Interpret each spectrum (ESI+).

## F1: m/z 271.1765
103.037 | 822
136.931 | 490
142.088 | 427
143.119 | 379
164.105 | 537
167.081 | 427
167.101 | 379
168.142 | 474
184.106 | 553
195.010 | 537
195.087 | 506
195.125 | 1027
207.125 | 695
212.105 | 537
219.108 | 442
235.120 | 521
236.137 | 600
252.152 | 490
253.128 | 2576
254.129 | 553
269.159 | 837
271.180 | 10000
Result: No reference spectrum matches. Formula: undetermined. By mass alone: 143.119 C7H15N2O+. RT 2.2 min.

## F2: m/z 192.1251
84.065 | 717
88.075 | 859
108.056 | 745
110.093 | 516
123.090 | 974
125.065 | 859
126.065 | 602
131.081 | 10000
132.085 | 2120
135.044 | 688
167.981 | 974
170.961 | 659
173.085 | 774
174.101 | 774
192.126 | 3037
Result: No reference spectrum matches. Formula: undetermined. RT 2.0 min.

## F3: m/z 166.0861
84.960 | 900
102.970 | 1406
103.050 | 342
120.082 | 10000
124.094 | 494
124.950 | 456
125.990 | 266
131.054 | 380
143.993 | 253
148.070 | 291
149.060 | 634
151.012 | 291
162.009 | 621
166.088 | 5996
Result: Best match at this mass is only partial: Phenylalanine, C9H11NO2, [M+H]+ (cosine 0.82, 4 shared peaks). Tentative formulas, best first: C9H12NO2+ (score 0.82, explains 34%). Top candidate: [M+H]+ of C9H11NO2. If C9H12NO2+: fragment formulas: 149.060 C9H9O2+, 120.082 C8H10N+. Losses from the precursor: CH2O2 to 120.082. RT 1.0 min.

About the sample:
Organism or sample type: Homo sapiens
Acquired on: maXis
Study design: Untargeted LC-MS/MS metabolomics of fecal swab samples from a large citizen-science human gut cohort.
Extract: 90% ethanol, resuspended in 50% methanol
Material: feces
Clinical group: unhealthy (not otherwise specified)
Data set: AmericanGut3K dataset
Repository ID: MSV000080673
